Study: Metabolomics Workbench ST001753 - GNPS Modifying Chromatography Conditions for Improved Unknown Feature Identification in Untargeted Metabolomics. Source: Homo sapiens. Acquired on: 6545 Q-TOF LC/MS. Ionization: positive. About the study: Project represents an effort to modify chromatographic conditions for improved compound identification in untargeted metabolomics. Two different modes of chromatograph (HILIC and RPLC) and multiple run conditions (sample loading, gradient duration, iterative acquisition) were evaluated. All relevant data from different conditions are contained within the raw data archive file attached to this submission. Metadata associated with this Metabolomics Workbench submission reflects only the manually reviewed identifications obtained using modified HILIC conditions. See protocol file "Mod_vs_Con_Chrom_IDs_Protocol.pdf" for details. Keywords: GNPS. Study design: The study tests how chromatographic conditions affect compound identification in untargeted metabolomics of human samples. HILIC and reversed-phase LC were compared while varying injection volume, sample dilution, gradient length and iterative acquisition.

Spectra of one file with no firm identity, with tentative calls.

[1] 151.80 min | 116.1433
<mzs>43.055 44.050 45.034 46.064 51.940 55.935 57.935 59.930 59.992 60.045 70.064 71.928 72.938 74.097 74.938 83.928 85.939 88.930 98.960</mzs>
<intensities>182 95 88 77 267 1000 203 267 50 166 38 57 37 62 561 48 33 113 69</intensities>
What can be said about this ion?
The ion is C7H18N+. Much of the strong signal is not assigned to this ion.

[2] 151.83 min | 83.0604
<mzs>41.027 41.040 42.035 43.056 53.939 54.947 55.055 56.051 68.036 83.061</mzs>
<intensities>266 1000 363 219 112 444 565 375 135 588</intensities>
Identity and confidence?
The ion is C4H7N2+. A better scan would help confirm this.

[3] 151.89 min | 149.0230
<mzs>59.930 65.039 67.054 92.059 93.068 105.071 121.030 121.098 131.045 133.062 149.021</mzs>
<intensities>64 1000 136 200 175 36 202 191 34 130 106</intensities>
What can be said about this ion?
The ion is C8H5O3+.
